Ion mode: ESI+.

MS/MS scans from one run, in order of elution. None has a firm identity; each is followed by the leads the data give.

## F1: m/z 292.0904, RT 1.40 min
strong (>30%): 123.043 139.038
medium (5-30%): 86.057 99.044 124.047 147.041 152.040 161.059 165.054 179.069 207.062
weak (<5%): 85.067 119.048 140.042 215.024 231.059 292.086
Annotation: Tentative composition C15H15O6+. What was isolated is the M+1 isotope of that ion. Confidence 0.71.

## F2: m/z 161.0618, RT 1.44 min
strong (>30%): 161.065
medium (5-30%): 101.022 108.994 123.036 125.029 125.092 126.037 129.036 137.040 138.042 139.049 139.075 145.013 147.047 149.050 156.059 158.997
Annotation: Not annotated.

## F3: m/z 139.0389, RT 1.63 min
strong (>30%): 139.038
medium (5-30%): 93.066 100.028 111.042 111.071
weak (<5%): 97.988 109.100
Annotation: Tentative composition C7H7O3+.

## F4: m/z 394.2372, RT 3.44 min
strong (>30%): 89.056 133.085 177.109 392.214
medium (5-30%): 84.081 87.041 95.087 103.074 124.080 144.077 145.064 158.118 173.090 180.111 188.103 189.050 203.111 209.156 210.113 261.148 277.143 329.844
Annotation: Tentative composition C25H32NO3+.

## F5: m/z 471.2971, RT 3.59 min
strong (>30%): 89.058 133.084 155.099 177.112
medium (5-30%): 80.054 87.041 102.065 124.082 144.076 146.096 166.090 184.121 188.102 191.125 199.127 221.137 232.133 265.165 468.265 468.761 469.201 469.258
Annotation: By mass alone: 146.096 C10H12N+, 102.065 C3H8N3O+.

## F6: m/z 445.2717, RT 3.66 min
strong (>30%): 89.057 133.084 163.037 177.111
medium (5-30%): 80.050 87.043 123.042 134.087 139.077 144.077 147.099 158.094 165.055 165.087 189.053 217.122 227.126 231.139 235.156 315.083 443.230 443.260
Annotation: By mass alone: 87.043 C4H7O2+.

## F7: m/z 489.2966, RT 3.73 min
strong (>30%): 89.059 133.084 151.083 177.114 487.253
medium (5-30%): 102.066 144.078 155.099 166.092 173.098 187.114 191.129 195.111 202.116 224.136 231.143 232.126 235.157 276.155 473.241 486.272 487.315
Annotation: By mass alone: 102.066 C3H8N3O+, 89.059 C4H9O2+. Commonly read as 89.059 (polyethylene glycol unit), though other structures fit.

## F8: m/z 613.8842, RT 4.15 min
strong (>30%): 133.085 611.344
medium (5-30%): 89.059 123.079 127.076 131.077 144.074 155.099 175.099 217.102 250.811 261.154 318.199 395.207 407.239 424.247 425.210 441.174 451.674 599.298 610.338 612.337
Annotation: By mass alone: 133.085 C6H13O3+, 89.059 C4H9O2+. Commonly read as 133.085 (polyethylene glycol unit), 89.059 (polyethylene glycol unit), though other structures fit.

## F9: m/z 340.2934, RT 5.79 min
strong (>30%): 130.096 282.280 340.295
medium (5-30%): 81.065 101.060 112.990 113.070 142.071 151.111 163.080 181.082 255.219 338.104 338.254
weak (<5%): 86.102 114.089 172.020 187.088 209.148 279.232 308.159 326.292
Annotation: By mass alone: 130.096 C5H12N3O+, 113.070 C5H9N2O+.

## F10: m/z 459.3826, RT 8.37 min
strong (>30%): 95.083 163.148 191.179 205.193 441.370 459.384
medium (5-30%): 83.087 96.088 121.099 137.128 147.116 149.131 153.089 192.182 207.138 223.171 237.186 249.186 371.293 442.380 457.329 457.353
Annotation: The ion is C30H51O3+.

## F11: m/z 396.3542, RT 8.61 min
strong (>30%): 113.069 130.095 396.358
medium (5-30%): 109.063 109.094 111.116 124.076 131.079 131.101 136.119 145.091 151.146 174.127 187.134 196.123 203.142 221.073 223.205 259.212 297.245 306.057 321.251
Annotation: By mass alone: 174.127 C12H16N+, 111.116 C8H15+.

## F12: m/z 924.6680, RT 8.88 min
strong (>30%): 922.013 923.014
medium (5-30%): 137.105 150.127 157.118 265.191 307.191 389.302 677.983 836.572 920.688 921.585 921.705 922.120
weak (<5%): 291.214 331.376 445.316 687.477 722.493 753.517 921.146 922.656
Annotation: Tentative composition C52H95NO10P+. Much of the strong signal is not assigned to this ion.

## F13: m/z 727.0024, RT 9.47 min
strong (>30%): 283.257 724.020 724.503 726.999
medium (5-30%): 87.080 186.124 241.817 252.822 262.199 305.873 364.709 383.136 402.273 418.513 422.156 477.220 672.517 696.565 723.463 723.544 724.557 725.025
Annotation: By mass alone: 87.080 C5H11O+.
